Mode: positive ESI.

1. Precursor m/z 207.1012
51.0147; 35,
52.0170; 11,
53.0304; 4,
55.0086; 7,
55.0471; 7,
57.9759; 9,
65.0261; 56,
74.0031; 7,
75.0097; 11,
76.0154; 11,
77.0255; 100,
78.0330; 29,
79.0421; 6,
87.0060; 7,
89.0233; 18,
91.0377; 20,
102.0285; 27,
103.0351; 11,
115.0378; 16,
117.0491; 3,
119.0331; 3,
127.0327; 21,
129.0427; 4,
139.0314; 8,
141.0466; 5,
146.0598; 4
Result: The ion is C12H15O3+. A better scan would help confirm this. Some main peaks are unassigned, so the spectrum may be mixed. Elutes at 0.9 min.

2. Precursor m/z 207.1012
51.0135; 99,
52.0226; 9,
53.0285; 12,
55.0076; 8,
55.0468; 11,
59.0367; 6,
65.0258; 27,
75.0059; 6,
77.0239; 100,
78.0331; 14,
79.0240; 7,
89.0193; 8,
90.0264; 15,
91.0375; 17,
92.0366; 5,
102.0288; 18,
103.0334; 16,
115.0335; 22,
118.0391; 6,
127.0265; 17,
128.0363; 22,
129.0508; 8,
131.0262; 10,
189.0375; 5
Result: The ion is C12H15O3+. A better scan would help confirm this. Some main peaks are unassigned, so the spectrum may be mixed. Elutes at 0.9 min.

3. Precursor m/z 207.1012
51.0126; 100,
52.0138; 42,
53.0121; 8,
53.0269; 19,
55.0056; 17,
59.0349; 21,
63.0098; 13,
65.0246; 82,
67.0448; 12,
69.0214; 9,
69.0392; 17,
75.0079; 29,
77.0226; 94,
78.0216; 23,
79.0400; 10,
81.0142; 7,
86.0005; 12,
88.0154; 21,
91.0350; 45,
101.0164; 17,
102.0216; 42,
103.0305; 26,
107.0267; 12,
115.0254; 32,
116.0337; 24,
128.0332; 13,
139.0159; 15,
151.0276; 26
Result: Ion formula probably C12H15O3+. A better scan would help confirm this. Some main peaks are unassigned, so the spectrum may be mixed. Elutes at 0.9 min.

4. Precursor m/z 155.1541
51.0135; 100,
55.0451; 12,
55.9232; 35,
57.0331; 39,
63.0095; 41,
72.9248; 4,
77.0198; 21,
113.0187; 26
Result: Ion formula probably C9H19N2+. A better scan would help confirm this. Some main peaks are unassigned, so the spectrum may be mixed. Elutes at 1.0 min.

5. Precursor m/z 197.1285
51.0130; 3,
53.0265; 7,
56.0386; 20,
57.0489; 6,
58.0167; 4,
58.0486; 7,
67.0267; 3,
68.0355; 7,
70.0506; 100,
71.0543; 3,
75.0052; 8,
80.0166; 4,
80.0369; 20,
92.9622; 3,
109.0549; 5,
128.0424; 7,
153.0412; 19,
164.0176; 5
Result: Ion formula probably C10H17N2O2+. A better scan would help confirm this. Some main peaks are unassigned, so the spectrum may be mixed. Elutes at 1.0 min.

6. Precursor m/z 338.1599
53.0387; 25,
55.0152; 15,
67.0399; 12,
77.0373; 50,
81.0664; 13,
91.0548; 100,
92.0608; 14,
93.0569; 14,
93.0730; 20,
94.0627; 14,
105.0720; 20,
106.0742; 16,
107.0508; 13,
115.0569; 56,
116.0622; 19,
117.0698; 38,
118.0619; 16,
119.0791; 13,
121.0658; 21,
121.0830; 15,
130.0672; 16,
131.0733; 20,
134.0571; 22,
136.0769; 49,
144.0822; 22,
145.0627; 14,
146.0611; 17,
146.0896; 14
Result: Ion formula probably C17H24NO6+. A better scan would help confirm this. Elutes at 1.0 min.
Peak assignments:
  53.0387 = C4H5+
  77.0373 = C6H5+
  91.0548 = C7H7+
  117.0698 = C9H9+
  121.0658 = C8H9O+
  145.0627 = C10H9O+ (C7H15NO5 lost)
  146.0611 = C9H8NO+ (C8H16O5 lost)

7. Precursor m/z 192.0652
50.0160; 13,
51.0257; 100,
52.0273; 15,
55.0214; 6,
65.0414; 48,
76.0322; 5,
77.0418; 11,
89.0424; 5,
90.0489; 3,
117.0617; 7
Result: The ion is C10H10NO3+. A better scan would help confirm this. Some main peaks are unassigned, so the spectrum may be mixed. Elutes at 1.0 min.

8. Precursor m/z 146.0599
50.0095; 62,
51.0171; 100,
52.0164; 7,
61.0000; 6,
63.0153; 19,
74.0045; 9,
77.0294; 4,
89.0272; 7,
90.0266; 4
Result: The ion is C9H8NO+. Some main peaks are unassigned, so the spectrum may be mixed. Elutes at 1.0 min.

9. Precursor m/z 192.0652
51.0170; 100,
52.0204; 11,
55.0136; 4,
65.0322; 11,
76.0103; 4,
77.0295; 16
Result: The ion is C10H10NO3+. A better scan would help confirm this. Some main peaks are unassigned, so the spectrum may be mixed. Elutes at 1.0 min.

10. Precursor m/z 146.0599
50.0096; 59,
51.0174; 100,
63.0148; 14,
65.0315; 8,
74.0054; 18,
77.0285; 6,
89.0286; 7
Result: The ion is C9H8NO+. Some main peaks are unassigned, so the spectrum may be mixed. Elutes at 1.0 min.

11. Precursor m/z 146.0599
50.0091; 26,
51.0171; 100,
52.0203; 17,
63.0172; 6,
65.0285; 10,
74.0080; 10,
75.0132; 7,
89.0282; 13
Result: Ion formula probably C9H8NO+. Some main peaks are unassigned, so the spectrum may be mixed. Elutes at 1.0 min.

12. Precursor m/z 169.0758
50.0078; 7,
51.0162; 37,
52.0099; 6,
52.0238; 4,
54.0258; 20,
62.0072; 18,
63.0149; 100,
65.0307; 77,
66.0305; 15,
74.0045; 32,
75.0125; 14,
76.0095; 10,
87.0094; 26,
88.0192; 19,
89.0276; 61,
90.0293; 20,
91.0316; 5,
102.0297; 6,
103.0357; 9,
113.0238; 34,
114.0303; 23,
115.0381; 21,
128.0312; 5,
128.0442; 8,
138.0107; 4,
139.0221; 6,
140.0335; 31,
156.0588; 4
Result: The ion is C11H9N2+. A better scan would help confirm this. Some main peaks are unassigned, so the spectrum may be mixed. Elutes at 1.1 min.

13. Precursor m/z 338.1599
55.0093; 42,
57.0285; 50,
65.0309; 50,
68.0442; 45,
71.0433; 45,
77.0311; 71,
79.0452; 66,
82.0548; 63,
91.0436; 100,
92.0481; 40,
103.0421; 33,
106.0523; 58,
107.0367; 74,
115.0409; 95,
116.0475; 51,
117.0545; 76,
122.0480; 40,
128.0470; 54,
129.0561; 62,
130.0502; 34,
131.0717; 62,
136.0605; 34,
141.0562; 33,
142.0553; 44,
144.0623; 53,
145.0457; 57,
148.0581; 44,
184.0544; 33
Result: Ion formula probably C17H24NO6+. A better scan would help confirm this. Some main peaks are unassigned, so the spectrum may be mixed. Elutes at 1.1 min.

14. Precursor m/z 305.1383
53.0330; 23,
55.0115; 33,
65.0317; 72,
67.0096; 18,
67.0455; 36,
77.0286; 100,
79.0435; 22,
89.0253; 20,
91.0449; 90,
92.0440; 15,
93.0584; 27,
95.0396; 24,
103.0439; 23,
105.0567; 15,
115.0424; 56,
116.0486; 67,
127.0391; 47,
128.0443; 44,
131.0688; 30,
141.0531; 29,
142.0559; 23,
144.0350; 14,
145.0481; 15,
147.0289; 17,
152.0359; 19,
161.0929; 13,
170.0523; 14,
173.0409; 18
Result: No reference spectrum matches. No confident formula. Elutes at 1.1 min.

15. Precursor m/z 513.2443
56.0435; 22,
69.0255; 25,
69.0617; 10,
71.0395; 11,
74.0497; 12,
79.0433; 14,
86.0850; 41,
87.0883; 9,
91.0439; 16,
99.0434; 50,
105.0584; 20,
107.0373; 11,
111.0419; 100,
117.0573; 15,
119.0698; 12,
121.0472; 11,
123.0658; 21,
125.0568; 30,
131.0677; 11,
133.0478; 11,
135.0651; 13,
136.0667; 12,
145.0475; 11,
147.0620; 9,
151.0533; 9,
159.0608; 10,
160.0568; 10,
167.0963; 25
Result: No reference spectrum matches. No confident formula. Fragments with one fitting formula: 119.0698 C5H11O3+. Elutes at 1.1 min.

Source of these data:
Sample origin: Antarctic bacteria
Mass spectrometer: Agilent QTOF
Run details: medium: ISP2
Dataset: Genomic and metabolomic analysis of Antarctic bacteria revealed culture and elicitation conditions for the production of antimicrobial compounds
Tags: Metabolome, Antarctic, Bacteria
